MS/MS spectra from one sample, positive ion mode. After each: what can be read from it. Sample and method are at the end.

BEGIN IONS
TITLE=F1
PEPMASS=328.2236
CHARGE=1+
116.071 58 C5H10NO2+
169.134 6 C9H17N2O+
183.149 12 C10H19N2O+
185.165 47 C10H21N2O+
211.144 10 C11H19N2O2+
213.160 14 C11H21N2O2+
215.139 100 C10H19N2O3+
216.143 6
229.155 44 C11H21N2O3+ (loss of C5H9NO)
328.223 10 precursor
END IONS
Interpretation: Tentatively Ile-Pro-Val, CCC(C)C(N)C(=O)N1CCCC1C(=O)NC(C(=O)O)C(C)C or a related isomer (C16H29N3O4, [M+H]+). A better scan would help confirm this. Confidence 0.52. Elutes at 1.9 min.
Possible structures for C16H29N3O4 [M+H]+ (probability): 0.25 Ile-Pro-Val, CCC(C)C(N)C(=O)N1CCCC1C(=O)NC(C(=O)O)C(C)C | 0.11 Leu-Pro-Val, CC(C)CC(N)C(=O)N1CCCC1C(=O)NC(C(=O)O)C(C)C | 0.64 not listed

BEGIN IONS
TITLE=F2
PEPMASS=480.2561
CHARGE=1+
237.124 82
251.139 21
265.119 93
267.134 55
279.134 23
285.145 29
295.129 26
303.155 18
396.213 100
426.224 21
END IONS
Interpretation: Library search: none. Formula: undetermined. Losses from the precursor: 3 H2O to 426.224. Elutes at 1.9 min.

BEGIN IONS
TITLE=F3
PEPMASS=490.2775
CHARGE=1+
116.071 23 C5H10NO2+
215.139 18 C10H19N2O3+
216.123 20 C10H18NO4+
230.139 20 C11H20NO4+
263.176 42 C15H23N2O2+
291.171 58
311.197 25 C16H27N2O4+
406.234 100 C21H32N3O5+ (loss of CH8O4)
436.244 26 C22H34N3O6+ (loss of 3 H2O)
454.255 63 C22H36N3O7+ (loss of 2 H2O)
END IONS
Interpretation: Tentative composition C22H40N3O9+. A better scan would help confirm this. Confidence 0.70. Elutes at 2.0 min.

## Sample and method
Organism: Actinobacteria bacterium OK074
Acquired on: Q Exactive
Strain: Actinobacteria bacterium OK074
Extract: methanol-water (1:1)
Medium: R2A
Material: culture supernatant
Method: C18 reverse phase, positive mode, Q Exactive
Project: Populus trees 153 microbial isolates
Accession: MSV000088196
